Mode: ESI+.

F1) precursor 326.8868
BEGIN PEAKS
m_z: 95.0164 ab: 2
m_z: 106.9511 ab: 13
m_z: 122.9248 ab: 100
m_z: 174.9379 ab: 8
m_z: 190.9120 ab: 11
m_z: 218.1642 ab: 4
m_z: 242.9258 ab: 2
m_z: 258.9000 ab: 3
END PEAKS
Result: Reads as inorganic or metal-containing ion. Observed at 172 s.

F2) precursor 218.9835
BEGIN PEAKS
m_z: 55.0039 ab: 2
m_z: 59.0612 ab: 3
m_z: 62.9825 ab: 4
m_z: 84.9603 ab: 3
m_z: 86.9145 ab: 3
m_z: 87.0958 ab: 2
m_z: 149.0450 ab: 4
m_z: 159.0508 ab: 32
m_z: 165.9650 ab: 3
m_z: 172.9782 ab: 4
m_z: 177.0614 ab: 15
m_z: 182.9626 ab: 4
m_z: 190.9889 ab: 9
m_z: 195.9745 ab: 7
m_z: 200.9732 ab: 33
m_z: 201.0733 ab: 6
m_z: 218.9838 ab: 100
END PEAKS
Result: Ion formula probably C7H4N2NaO3S+. This spectrum alone may not be enough to confirm it. Observed at 169 s.

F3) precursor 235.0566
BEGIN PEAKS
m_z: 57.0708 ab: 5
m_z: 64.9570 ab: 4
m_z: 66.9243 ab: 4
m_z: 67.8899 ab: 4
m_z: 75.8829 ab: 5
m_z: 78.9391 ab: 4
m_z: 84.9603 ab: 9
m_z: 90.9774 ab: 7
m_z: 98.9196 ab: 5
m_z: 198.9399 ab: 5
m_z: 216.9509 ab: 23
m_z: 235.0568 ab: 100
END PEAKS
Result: Ion formula probably C6H13KN4NaO2+. Another ion of the same compound would help confirm this. Observed at 174 s.

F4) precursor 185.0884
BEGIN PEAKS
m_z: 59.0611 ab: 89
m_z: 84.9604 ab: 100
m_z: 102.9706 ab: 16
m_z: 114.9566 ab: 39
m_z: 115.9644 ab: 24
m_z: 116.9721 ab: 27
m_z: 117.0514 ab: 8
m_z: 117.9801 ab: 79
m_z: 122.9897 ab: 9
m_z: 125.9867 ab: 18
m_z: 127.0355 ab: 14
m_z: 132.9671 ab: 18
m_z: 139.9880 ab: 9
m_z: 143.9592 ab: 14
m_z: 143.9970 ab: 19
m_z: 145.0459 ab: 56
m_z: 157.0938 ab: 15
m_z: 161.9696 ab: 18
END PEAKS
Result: Mass differences fit CO to 157.0938. Observed at 175 s.

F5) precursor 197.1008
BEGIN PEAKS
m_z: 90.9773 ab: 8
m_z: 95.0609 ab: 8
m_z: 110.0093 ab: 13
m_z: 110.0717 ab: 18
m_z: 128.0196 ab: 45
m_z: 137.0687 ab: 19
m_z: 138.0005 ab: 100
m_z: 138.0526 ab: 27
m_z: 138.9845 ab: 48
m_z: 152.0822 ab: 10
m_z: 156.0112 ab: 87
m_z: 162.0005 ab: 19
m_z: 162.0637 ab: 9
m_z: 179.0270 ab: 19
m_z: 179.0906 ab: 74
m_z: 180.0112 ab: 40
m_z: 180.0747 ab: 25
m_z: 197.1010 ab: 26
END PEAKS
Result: Ion formula C6H14N4NaO2+; adduct and structure open. Some main peaks are unassigned, so the spectrum may be mixed. Observed at 170 s.

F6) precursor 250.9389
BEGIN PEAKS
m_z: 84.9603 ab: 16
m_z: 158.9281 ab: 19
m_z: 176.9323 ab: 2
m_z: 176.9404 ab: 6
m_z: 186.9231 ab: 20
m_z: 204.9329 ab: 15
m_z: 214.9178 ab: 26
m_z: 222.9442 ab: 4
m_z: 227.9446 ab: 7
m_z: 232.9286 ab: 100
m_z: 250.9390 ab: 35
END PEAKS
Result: Reads as inorganic or metal-containing ion. Observed at 166 s.

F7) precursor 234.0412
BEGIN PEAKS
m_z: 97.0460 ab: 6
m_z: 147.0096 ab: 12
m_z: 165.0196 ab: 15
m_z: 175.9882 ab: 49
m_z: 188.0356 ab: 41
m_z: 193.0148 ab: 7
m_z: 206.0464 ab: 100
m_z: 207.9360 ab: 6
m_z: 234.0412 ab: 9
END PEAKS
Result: Mass differences fit CO to 206.0464, CH2O2 to 188.0356. Observed at 179 s.

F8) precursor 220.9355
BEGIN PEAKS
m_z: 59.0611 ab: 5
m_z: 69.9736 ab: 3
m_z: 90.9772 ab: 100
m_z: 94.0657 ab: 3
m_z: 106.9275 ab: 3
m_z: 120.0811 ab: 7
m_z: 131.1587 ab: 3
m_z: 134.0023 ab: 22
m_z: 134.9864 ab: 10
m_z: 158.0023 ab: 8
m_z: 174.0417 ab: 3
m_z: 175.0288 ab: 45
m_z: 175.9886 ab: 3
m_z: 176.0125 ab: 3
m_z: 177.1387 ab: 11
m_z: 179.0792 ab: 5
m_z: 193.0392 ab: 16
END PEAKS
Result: Not annotated. Observed at 178 s.

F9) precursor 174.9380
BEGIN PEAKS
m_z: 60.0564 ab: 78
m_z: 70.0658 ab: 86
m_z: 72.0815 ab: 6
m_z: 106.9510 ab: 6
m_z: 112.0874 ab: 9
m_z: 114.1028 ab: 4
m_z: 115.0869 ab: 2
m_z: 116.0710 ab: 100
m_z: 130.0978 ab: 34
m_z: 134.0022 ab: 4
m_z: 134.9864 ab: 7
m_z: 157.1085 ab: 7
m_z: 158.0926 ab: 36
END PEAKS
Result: Not annotated. Observed at 176 s.

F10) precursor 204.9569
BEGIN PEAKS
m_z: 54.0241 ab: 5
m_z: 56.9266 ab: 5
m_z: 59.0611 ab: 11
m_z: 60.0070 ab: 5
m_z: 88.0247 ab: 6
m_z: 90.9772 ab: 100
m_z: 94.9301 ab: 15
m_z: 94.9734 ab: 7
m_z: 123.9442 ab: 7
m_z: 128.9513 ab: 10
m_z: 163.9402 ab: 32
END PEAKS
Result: Reads as inorganic or metal-containing ion. Observed at 178 s.

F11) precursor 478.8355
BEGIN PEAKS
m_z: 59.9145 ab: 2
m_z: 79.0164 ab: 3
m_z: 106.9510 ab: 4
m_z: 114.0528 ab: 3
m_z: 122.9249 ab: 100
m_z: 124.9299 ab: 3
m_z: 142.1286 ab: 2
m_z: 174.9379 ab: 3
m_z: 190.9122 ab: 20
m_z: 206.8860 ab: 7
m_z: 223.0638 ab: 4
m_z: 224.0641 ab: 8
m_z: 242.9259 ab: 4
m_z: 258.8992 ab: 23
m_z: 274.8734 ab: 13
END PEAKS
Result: Reads as inorganic or metal-containing ion. Observed at 171 s.

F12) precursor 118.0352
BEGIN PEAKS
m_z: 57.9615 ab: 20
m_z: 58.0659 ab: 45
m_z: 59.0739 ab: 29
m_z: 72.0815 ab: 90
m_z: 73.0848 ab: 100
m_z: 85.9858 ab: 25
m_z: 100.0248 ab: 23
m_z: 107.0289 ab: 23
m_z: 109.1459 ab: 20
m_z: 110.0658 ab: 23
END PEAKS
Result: Mass differences fit H2O to 100.0248. Observed at 166 s.

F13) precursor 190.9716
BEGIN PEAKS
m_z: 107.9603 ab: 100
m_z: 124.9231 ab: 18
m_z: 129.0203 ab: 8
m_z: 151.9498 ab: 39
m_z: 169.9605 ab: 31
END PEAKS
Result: Reads as inorganic or metal-containing ion. Observed at 169 s.

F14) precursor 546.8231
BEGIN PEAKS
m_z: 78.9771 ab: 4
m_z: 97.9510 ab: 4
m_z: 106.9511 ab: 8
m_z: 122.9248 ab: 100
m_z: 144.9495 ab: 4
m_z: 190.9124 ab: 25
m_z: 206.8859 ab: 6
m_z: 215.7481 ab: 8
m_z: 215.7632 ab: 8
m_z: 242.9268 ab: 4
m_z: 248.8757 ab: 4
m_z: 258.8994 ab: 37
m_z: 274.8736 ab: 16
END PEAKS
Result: Reads as inorganic or metal-containing ion. Observed at 174 s.

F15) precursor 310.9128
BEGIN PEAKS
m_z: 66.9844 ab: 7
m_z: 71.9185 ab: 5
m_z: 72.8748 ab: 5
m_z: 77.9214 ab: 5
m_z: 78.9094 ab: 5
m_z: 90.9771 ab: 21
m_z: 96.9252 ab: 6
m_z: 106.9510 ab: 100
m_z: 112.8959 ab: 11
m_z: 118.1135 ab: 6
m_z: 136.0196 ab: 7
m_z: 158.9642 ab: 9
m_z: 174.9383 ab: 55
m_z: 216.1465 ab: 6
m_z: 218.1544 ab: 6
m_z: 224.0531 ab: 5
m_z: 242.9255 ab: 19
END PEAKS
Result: Reads as inorganic or metal-containing ion. Observed at 172 s.

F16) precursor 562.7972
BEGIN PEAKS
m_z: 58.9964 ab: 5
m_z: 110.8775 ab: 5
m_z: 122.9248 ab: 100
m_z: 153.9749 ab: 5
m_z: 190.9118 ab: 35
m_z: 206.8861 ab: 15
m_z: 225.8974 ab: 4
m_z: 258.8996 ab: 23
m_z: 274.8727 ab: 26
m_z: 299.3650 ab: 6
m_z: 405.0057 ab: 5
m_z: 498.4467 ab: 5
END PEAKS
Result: Reads as inorganic or metal-containing ion. Observed at 174 s.

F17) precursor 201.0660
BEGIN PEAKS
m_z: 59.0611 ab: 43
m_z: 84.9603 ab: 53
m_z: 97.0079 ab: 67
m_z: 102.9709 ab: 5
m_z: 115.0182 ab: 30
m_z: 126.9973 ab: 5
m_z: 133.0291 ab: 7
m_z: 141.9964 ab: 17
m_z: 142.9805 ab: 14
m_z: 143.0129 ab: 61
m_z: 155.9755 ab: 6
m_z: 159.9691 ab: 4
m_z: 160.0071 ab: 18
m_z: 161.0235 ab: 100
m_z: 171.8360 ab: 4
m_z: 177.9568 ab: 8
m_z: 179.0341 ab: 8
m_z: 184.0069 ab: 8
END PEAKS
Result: Likely calcium adduct ion: CaC5H13N4O2+. Observed at 179 s.

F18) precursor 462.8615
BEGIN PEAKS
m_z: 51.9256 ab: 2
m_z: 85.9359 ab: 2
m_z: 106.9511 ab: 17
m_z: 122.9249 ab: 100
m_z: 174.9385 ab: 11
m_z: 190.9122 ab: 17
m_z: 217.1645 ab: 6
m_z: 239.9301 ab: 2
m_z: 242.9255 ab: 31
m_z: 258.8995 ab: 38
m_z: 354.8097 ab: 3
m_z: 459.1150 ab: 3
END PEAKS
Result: Reads as inorganic or metal-containing ion. Observed at 171 s.

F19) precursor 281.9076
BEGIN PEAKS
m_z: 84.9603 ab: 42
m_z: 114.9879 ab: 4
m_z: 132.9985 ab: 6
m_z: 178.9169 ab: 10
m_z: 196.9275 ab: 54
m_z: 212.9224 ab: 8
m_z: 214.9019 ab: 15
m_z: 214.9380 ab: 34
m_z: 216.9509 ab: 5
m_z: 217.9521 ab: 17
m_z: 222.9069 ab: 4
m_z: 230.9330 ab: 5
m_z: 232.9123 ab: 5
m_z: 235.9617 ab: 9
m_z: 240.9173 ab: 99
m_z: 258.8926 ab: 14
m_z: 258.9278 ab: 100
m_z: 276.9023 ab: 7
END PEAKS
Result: Reads as inorganic or metal-containing ion. Observed at 164 s.

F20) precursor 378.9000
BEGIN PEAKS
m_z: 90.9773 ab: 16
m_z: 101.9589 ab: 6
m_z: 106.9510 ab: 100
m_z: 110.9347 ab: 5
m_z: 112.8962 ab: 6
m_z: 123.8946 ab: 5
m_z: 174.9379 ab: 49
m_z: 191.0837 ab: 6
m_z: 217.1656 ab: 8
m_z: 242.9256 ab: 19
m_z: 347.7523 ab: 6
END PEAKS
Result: Reads as inorganic or metal-containing ion. Observed at 171 s.

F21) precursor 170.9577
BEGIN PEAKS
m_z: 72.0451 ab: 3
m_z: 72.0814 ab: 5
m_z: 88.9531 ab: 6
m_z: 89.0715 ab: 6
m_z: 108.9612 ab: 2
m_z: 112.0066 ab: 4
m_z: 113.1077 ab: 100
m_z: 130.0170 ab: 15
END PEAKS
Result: Unknown. Observed at 168 s.

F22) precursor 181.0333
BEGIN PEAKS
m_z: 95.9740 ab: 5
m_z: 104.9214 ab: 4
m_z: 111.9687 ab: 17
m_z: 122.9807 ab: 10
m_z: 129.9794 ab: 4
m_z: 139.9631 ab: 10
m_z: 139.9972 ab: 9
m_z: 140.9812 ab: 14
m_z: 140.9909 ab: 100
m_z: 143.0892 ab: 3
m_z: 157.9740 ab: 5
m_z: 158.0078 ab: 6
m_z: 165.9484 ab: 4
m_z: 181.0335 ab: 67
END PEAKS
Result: Reads as inorganic or metal-containing ion. Observed at 175 s.

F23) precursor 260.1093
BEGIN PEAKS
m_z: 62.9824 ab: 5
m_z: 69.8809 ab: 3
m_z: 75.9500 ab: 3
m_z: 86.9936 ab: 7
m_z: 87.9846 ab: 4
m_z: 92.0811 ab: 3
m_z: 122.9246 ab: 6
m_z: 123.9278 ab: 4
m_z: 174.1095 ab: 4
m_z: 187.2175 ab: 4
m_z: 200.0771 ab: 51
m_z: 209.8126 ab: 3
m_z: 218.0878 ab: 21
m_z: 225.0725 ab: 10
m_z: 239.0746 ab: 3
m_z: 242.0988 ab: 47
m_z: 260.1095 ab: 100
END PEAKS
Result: Mass differences fit H2O to 242.0988, H2O + NH3 to 225.0725. Observed at 177 s.

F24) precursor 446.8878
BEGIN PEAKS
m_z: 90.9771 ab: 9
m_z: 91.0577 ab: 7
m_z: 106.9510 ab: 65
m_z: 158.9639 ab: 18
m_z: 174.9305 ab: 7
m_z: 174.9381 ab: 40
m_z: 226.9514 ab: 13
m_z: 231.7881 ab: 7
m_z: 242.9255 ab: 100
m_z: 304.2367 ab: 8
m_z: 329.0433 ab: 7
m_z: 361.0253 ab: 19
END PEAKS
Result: Reads as inorganic or metal-containing ion. Observed at 173 s.

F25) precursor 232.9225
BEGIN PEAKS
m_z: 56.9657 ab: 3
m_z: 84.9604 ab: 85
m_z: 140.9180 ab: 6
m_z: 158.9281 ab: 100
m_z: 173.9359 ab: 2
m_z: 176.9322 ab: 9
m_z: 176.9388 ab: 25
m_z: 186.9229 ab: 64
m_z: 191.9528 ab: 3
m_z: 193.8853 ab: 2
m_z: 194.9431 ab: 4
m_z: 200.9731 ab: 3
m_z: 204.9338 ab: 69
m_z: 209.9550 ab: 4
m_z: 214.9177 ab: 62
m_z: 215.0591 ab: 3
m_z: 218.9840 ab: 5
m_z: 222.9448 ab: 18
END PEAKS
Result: Reads as inorganic or metal-containing ion. Observed at 164 s.

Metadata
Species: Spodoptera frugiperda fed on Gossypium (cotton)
Mass spectrometer: Q Exactive
Preparation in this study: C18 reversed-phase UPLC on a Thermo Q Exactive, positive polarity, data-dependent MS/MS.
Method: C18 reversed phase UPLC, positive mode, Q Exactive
Material: larval faeces
Study: Massive Cotton pos gutcontent faeces
